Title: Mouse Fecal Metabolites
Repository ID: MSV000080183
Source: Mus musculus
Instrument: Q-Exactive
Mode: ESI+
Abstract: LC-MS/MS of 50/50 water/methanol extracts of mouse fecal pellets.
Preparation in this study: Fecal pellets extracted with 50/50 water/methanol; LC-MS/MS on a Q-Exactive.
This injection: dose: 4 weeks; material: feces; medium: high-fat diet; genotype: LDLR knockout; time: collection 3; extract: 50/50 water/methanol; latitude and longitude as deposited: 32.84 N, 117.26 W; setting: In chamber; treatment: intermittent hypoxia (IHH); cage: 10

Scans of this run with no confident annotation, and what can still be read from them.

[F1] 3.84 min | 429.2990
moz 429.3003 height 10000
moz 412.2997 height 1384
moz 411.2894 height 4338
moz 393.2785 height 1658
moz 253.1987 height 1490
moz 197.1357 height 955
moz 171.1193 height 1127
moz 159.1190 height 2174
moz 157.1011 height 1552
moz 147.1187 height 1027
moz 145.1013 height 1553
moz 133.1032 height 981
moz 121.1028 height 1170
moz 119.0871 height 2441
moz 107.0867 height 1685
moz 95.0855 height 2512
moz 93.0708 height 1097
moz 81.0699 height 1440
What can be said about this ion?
Composition C27H41O4+; not identified further. A better scan would help confirm this.

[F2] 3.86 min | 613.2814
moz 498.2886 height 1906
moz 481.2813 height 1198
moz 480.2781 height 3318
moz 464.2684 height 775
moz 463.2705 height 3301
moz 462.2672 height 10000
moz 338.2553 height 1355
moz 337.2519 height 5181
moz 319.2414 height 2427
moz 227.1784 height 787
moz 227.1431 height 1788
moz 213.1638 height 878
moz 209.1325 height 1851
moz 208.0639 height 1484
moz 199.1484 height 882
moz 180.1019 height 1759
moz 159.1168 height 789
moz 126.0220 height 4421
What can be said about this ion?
[M+NH4]+ of C26H45NO10S2; a weak lead is 3-Sulfocholyltaurine, CC(CCC(=O)NCCS(=O)(=O)O)C1CCC2C3C(O)CC4CC(OS(=O)(=O)O)CCC4(C)C3CC(O)C12C or something close to it. Confidence 0.52.
Peak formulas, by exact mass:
- 498.2886 C23H48NO6S2+
- 464.2684 C22H42NO7S+
- 462.2672 C22H40NO9+
- 227.1784 C17H23+
- 227.1431 C16H19O+
- 213.1638 C16H21+
- 208.0639 C7H14NO4S+
- 199.1484 C15H19+
- 180.1019 C10H14NO2+
- 159.1168 C12H15+
- 126.0220 C2H8NO3S+
Chance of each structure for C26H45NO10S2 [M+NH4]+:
- 3-Sulfocholyltaurine, CC(CCC(=O)NCCS(=O)(=O)O)C1CCC2C3C(O)CC4CC(OS(=O)(=O)O)CCC4(C)C3CC(O)C12C, p=0.28
- CC(CCC(=O)NCCS(=O)(=O)O)C1CCC2C3C(OS(=O)(=O)O)CC4CC(O)CCC4(C)C3CC(O)C12C, p=0.14
- CC(CCC(=O)NCCS(=O)(=O)O)C1CCC2C3C(O)CC4CC(O)CCC4(C)C3CC(OS(=O)(=O)O)C12C (in silico), p=0.03
- something else, p=0.55

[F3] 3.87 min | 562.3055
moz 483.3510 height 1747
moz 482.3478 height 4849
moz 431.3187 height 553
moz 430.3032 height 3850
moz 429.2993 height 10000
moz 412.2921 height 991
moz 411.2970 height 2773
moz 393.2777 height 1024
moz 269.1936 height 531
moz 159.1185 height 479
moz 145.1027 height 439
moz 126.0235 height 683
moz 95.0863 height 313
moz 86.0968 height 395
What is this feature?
Tentative composition C27H48NO9S+. A better scan would help confirm this.

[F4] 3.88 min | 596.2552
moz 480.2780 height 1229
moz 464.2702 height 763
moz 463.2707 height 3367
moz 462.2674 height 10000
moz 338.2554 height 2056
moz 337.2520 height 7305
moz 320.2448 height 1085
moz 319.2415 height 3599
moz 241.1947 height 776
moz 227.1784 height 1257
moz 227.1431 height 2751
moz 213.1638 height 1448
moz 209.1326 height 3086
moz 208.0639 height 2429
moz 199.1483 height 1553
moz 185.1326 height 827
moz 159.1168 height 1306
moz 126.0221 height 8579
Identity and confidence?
[M+H]+ of C26H45NO10S2; a weak lead is 3-Sulfocholyltaurine, CC(CCC(=O)NCCS(=O)(=O)O)C1CCC2C3C(O)CC4CC(OS(=O)(=O)O)CCC4(C)C3CC(O)C12C or something close to it. Confidence 0.52.
Peak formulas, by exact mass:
- 462.2674 C22H40NO9+
- 337.2520 C24H33O+
- 319.2415 C24H31+
- 241.1947 C18H25+
- 227.1784 C17H23+
- 227.1431 C16H19O+
- 213.1638 C16H21+
- 209.1326 C16H17+
- 208.0639 C7H14NO4S+
- 199.1483 C15H19+
- 185.1326 C14H17+
- 159.1168 C12H15+
- 126.0221 C2H8NO3S+
Chance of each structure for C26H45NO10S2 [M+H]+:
- 3-Sulfocholyltaurine, CC(CCC(=O)NCCS(=O)(=O)O)C1CCC2C3C(O)CC4CC(OS(=O)(=O)O)CCC4(C)C3CC(O)C12C, p=0.40
- CC(CCC(=O)NCCS(=O)(=O)O)C1CCC2C3C(OS(=O)(=O)O)CC4CC(O)CCC4(C)C3CC(O)C12C, p=0.13
- CC(CCC(=O)NCCS(=O)(=O)O)C1CCC2C3C(OS(=O)(=O)O)C(O)C4CC(O)CCC4(C)C3CCC12C, p=0.06
- something else, p=0.41

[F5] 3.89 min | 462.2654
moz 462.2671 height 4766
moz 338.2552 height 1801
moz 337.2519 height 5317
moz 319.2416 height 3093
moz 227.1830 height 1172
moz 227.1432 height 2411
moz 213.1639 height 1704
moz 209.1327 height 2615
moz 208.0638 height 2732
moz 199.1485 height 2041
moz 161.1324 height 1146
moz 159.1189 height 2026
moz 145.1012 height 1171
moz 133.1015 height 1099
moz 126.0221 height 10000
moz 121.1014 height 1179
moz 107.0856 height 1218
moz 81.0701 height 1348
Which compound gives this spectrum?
Tentative composition C26H40NO4S+. Possibly formed in the source. Confidence 0.64.
Peak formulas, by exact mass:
- 462.2671 precursor
- 337.2519 C24H33O+
- 319.2416 C24H31+
- 227.1830 C14H27S+
- 227.1432 C16H19O+
- 213.1639 C16H21+
- 209.1327 C16H17+
- 208.0638 C7H14NO4S+
- 199.1485 C15H19+
- 161.1324 C12H17+
- 145.1012 C11H13+
- 133.1015 C10H13+
- 126.0221 C2H8NO3S+
- 121.1014 C9H13+
- 107.0856 C8H11+
- 81.0701 C6H9+

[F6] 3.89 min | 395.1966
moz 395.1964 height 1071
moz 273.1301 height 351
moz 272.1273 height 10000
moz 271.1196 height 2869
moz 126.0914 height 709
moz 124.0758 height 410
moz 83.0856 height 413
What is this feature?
Tentative composition C23H27N2O4+. Confidence 0.59.
Peak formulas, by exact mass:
- 395.1964 precursor
- 272.1273 C16H18NO3+
- 271.1196 C16H17NO3+•
- 126.0914 C7H12NO+
- 124.0758 C7H10NO+
- 83.0856 C6H11+

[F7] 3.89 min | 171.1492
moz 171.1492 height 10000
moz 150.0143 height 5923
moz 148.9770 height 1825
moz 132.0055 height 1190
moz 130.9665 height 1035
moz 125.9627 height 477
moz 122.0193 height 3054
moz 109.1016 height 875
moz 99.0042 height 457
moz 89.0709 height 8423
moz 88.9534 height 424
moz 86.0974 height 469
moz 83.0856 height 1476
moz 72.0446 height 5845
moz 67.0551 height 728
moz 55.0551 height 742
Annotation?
[M+H]+ of C9H18N2O; best candidate, uncertain: 3-Cyclohexyl-1,1-dimethylurea, CN(C)C(=O)NC1CCCCC1. Confidence 0.62.
Peak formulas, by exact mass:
- 171.1492 precursor
- 109.1016 C8H13+
- 89.0709 C3H9N2O+
- 86.0974 C5H12N+
- 83.0856 C6H11+
- 72.0446 C3H6NO+
- 67.0551 C5H7+
- 55.0551 C4H7+
Chance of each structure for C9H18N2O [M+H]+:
- 3-Cyclohexyl-1,1-dimethylurea, CN(C)C(=O)NC1CCCCC1, p=0.62
- something else, p=0.38

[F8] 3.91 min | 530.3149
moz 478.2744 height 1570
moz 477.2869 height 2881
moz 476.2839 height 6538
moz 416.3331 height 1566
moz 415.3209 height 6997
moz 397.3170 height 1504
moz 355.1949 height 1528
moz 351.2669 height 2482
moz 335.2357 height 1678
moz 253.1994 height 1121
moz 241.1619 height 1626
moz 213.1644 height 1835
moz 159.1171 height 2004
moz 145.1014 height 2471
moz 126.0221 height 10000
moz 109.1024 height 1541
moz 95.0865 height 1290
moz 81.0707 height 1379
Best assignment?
Tentative composition C27H48NO7S+. Confidence 0.71.
Peak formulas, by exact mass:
- 478.2744 C27H42O5S+•
- 476.2839 C27H42NO4S+
- 355.1949 C19H31O4S+
- 351.2669 C25H35O+
- 335.2357 C24H31O+
- 253.1994 C16H29S+
- 241.1619 C14H25OS+
- 213.1644 C16H21+
- 159.1171 C12H15+
- 145.1014 C11H13+
- 126.0221 C2H8NO3S+
- 109.1024 C8H13+
- 95.0865 C7H11+
- 81.0707 C6H9+
Chance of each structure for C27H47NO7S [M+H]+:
- CC(CCCC(=O)NCCS(=O)(=O)O)C1CCC2C3C(O)CC4CC(O)CCC4(C)C3CC(O)C12C (in silico), p=0.14
- something else, p=0.86

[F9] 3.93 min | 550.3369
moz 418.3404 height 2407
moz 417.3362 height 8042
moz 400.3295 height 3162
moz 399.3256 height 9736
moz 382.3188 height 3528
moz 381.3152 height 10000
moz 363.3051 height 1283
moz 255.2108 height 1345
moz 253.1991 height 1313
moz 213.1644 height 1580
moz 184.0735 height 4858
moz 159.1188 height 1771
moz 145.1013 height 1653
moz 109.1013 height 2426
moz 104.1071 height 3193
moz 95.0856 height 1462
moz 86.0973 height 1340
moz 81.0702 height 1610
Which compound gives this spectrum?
Low-mass fragments fit 145.1013 C11H13+, 109.1013 C8H13+, 104.1071 C5H14NO+, 95.0856 C7H11+, 86.0973 C5H12N+, 81.0702 C6H9+.

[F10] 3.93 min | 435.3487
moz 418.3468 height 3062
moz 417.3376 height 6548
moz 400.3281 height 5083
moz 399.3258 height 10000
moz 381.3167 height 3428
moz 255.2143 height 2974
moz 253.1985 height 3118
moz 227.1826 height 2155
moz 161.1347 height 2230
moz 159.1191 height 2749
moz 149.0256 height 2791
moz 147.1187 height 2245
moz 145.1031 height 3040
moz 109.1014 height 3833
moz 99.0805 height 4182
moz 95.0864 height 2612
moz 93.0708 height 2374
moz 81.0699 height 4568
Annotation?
Likely Latimerol, CC(CCCC(CO)CO)C1CCC2C3C(O)CC4CC(O)CCC4(C)C3CC(O)C12C or a close isomer (C27H48O5, [M+H-H2O]+). Class: Steroids and steroid derivatives. Confidence 0.81.
Peak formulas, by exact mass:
- 418.3468 C27H46O3+•
- 417.3376 C27H45O3+
- 399.3258 C27H43O2+
- 381.3167 C27H41O+
- 109.1014 C8H13+
- 99.0805 C6H11O+
- 95.0864 C7H11+
- 93.0708 C7H9+
- 81.0699 C6H9+

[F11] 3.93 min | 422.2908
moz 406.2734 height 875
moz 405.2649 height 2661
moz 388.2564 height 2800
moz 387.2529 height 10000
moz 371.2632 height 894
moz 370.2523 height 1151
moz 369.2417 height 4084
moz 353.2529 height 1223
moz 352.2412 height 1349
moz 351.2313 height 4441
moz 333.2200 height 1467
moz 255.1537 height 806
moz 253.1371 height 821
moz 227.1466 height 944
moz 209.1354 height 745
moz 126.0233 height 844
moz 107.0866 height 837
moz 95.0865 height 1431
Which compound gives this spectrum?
[M+NH4]+ of C24H36O5; a weak lead is 3a-7,12-diketo-cholanic-acid, CC(CCC(=O)O)C1CCC2C3C(=O)CC4CC(O)CCC4(C)C3CC(=O)C12C or something close to it. Class: Steroids and steroid derivatives. Confidence 0.64.
Peak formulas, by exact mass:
- 405.2649 C24H37O5+
- 387.2529 C24H35O4+
- 370.2523 C24H34O3+•
- 369.2417 C24H33O3+
- 352.2412 C24H32O2+•
- 351.2313 C24H31O2+
- 333.2200 C24H29O+
- 107.0866 C8H11+
- 95.0865 C7H11+
Chance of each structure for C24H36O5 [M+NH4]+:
- 3a-7,12-diketo-cholanic-acid, CC(CCC(=O)O)C1CCC2C3C(=O)CC4CC(O)CCC4(C)C3CC(=O)C12C, p=0.33
- 3alpha-Hydroxy-1,7-dioxo-5beta-cholan-24-oic Acid, CC(CCC(=O)O)C1CCC2C3C(=O)CC4CC(O)CC(=O)C4(C)C3CCC12C, p=0.05
- CC(CCC(=O)O)C1CCC2C3CC(=O)C4CC(=O)CCC4(C)C3CC(O)C12C, p=0.03
- something else, p=0.59

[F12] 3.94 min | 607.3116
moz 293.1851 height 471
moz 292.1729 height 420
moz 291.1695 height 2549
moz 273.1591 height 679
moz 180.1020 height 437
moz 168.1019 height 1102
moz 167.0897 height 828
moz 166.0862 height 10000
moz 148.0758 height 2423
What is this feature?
Tentative composition C33H43N4O7+. Confidence 0.88.
Peak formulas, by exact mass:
- 293.1851 C16H25N2O3+
- 291.1695 C16H23N2O3+
- 273.1591 C16H21N2O2+
- 180.1020 C10H14NO2+
- 168.1019 C9H14NO2+
- 166.0862 C9H12NO2+
- 148.0758 C9H10NO+

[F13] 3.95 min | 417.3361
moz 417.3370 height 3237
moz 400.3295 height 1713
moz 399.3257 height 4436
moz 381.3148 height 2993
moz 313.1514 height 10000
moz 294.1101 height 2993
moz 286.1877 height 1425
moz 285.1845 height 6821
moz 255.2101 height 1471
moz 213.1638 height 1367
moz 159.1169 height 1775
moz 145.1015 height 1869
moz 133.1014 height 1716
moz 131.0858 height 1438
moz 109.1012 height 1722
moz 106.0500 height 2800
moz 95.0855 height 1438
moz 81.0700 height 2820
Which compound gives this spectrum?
Composition C27H45O3+; not identified further.

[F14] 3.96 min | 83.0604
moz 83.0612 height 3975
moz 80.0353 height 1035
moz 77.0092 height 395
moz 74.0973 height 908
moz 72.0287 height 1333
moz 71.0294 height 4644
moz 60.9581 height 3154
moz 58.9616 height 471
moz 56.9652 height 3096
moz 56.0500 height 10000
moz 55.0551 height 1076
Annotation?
Composition C4H7N2+; not identified further. A better scan would help confirm this.

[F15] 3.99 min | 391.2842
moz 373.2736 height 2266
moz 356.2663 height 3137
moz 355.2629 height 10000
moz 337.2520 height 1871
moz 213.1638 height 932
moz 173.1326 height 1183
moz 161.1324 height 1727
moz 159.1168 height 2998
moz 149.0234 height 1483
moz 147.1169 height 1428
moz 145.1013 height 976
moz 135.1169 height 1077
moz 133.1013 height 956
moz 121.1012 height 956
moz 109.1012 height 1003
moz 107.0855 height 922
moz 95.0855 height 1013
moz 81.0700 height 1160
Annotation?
Likely cholic acid, CC(CCC(=O)O)C1CCC2C3C(O)CC4CC(O)CCC4(C)C3CC(O)C12C or a close isomer (C24H40O5, [M+H-H2O]+). Class: Steroids and steroid derivatives. Confidence 0.74.
Peak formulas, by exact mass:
- 373.2736 C24H37O3+
- 355.2629 C24H35O2+
- 337.2520 C24H33O+
- 213.1638 C16H21+
- 173.1326 C13H17+
- 161.1324 C12H17+
- 159.1168 C12H15+
- 149.0234 C8H5O3+
- 147.1169 C11H15+
- 145.1013 C11H13+
- 135.1169 C10H15+
- 133.1013 C10H13+
- 121.1012 C9H13+
- 109.1012 C8H13+
- 107.0855 C8H11+
- 95.0855 C7H11+
- 81.0700 C6H9+
Chance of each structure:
- cholic acid, CC(CCC(=O)O)C1CCC2C3C(O)CC4CC(O)CCC4(C)C3CC(O)C12C as [M+H-H2O]+, p=0.35
- CC(CCC(=O)O)C1CCC2C3CCC4CC(O)CCC4(C)C34OC4CC12C as [M+H]+, p=0.04
- 3beta-Hydroxy-11-oxo-5beta-cholan-24-oic Acid, CC(CCC(=O)O)C1CCC2C3CCC4CC(O)CCC4(C)C3C(=O)CC12C as [M+H]+, p=0.04
- CC(CCC(=O)O)C1CCC2C3C(O)CC4CC(O)CCC4(C)C3C(O)CC12C as [M+H-H2O]+, p=0.04
- 3alpha,12alpha,15alpha-Trihydroxy-5beta-cholan-24-oic Acid, CC(CCC(=O)O)C1CC(O)C2C3CCC4CC(O)CCC4(C)C3CC(O)C12C as [M+H-H2O]+, p=0.04
- something else, p=0.49

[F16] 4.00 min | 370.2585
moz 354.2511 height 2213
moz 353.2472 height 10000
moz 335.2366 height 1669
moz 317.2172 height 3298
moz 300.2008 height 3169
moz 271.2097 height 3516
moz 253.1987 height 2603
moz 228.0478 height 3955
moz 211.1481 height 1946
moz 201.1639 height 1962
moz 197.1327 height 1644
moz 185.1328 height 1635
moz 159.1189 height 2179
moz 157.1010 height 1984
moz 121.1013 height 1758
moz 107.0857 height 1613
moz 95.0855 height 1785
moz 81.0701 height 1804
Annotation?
Composition C20H36NO5+; not identified further. A better scan would help confirm this.

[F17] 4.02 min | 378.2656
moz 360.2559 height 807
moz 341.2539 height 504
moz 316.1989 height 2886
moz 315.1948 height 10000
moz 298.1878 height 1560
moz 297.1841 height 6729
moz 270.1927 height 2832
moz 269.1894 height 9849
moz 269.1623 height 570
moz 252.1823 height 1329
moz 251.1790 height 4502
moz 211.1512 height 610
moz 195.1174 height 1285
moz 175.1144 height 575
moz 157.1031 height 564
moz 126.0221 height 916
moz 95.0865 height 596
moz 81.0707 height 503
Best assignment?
Ion C22H36NO4+, likely [M+NH4]+ of C22H32O4; structure open. Confidence 0.85.
Peak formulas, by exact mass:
- 360.2559 C22H34NO3+
- 315.1948 C20H27O3+
- 297.1841 C20H25O2+
- 269.1894 C19H25O+
- 251.1790 C19H23+
- 195.1174 C15H15+
- 95.0865 C7H11+
- 81.0707 C6H9+

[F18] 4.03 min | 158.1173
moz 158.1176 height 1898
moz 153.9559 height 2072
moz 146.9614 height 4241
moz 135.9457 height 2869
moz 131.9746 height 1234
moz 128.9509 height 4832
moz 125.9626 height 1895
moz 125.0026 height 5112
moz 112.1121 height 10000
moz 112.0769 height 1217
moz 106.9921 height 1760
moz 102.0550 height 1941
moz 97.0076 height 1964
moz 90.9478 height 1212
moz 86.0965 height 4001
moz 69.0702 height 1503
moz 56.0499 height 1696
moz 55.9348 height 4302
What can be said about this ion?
Ion C8H16NO2+, likely [M+H]+ of C8H15NO2; structure open. Much of the strong signal is not assigned to this ion.

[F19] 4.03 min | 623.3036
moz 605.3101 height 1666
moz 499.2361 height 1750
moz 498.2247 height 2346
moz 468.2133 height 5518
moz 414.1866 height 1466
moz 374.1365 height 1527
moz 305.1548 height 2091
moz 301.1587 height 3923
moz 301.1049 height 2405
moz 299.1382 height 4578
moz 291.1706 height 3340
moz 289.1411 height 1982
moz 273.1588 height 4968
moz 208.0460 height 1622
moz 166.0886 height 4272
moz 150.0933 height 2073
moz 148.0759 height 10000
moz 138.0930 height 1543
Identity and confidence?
Tentative composition C33H43N4O8+. A better scan would help confirm this. Confidence 0.69.
Peak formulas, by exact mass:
- 468.2133 C25H30N3O6+
- 305.1548 C21H21O2+
- 301.1049 C12H17N2O7+
- 299.1382 C17H19N2O3+
- 291.1706 C16H23N2O3+
- 289.1411 C12H21N2O6+
- 273.1588 C16H21N2O2+
- 208.0460 C6H10NO7+
- 148.0759 C9H10NO+

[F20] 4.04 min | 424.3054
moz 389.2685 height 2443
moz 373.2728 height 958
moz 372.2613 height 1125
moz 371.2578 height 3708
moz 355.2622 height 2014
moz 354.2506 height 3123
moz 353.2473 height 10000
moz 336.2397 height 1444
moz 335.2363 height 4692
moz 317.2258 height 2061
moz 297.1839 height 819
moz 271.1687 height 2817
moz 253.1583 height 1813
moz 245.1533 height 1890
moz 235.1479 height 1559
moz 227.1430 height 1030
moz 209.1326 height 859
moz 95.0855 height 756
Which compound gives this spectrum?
[M+NH4]+ of C24H38O5; best candidate, uncertain: 7-Ketodeoxycholic acid, CC(CCC(=O)O)C1CCC2C3C(=O)CC4CC(O)CCC4(C)C3CC(O)C12C. Confidence 0.66.
Peak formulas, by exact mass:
- 389.2685 C24H37O4+
- 371.2578 C24H35O3+
- 353.2473 C24H33O2+
- 335.2363 C24H31O+
- 227.1430 C16H19O+
- 209.1326 C16H17+
- 95.0855 C7H11+
Chance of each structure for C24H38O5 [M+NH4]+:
- 7-Ketodeoxycholic acid, CC(CCC(=O)O)C1CCC2C3C(=O)CC4CC(O)CCC4(C)C3CC(O)C12C, p=0.66
- something else, p=0.34

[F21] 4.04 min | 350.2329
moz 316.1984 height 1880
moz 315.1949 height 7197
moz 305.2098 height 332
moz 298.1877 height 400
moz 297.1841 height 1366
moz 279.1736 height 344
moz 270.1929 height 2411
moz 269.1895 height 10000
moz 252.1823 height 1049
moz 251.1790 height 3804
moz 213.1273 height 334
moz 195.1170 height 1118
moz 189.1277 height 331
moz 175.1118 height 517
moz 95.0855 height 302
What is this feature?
[M+NH4]+ of C20H28O4; a weak lead is CC(C)(O)c1ccc2c(c1)C(O)CC1C(C)(C(=O)O)CCCC21C or something close to it. Confidence 0.65.
Peak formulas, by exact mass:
- 315.1949 C20H27O3+
- 297.1841 C20H25O2+
- 269.1895 C19H25O+
- 251.1790 C19H23+
- 175.1118 C12H15O+
Chance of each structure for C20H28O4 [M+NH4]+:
- CC(C)(O)c1ccc2c(c1)C(O)CC1C(C)(C(=O)O)CCCC21C, p=0.28
- CC(CO)c1ccc2c(c1)C(O)CC1C(C)(C(=O)O)CCCC21C, p=0.12
- 1beta,7beta-Dihydroxydehydroabietic acid, CC(C)c1ccc2c(c1)C(O)CC1C(C)(C(=O)O)CCC(O)C21C, p=0.05
- CC(C)(O)c1ccc2c(c1)CCC1C(C)(C(=O)O)CCC(O)C21C, p=0.03
- CC(O)(CO)c1ccc2c(c1)CCC1C(C)(C(=O)O)CCCC21C, p=0.03
- something else, p=0.49

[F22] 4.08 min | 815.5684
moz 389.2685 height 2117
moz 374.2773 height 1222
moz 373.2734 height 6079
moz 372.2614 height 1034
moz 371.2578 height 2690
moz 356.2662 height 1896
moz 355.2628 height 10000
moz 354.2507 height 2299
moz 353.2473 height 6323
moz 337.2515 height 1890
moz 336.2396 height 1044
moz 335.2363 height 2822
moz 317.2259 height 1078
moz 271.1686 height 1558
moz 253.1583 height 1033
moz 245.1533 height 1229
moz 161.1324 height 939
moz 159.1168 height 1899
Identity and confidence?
Low-mass fragments fit 161.1324 C12H17+, 159.1168 C12H15+.

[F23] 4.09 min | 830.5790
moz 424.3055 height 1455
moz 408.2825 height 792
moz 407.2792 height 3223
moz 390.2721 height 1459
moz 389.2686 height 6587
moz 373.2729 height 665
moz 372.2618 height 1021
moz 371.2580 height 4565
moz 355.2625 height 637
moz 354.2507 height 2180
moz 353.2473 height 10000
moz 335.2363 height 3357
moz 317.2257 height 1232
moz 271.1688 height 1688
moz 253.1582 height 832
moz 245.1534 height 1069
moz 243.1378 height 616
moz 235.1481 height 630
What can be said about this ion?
Likely 3-Dehydrocholic acid, CC(CCC(=O)O)C1CCC2C3C(O)CC4CC(=O)CCC4(C)C3CC(O)C12C or a close isomer (C24H38O5, [2M+NH4]+). Another ion of the same compound would help confirm this. Confidence 0.77.
Peak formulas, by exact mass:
- 424.3055 C24H42NO5+
- 407.2792 C24H39O5+
- 389.2686 C24H37O4+
- 373.2729 C24H37O3+
- 371.2580 C24H35O3+
- 355.2625 C24H35O2+
- 353.2473 C24H33O2+
- 335.2363 C24H31O+
- 317.2257 C24H29+
- 271.1688 C18H23O2+
- 253.1582 C18H21O+
- 245.1534 C16H21O2+
- 243.1378 C16H19O2+
- 235.1481 C18H19+

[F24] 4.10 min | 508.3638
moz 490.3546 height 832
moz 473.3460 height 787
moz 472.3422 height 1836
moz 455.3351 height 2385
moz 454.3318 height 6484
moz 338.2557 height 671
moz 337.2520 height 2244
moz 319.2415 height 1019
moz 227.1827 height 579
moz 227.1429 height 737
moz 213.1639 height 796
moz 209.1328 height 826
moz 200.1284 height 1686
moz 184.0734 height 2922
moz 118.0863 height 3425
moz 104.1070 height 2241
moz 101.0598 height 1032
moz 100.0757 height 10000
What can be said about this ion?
[M+H]+ of C29H49NO6; a weak lead is Val-CA, CC(C)C(NC(=O)CCC(C)C1CCC2C3C(O)CC4CC(O)CCC4(C)C3CC(O)C12C)C(=O)O or something close to it. Confidence 0.58.
Peak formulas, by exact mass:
- 490.3546 C29H48NO5+
- 472.3422 C29H46NO4+
- 454.3318 C29H44NO3+
- 227.1429 C16H19O+
- 213.1639 C16H21+
- 209.1328 C16H17+
- 200.1284 C10H18NO3+
- 184.0734 C9H12O4+•
- 118.0863 C5H12NO2+
- 104.1070 C5H14NO+
- 101.0598 C5H9O2+
- 100.0757 C5H10NO+

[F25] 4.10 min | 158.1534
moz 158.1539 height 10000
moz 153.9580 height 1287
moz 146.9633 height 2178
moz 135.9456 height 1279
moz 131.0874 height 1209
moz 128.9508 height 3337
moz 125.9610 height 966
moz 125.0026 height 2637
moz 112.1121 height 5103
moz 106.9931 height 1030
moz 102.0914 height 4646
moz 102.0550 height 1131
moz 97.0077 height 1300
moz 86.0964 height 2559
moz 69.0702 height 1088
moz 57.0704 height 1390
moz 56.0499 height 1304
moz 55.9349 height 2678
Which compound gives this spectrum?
Ion C9H20NO+, likely [M+H]+ of C9H19NO; structure open.
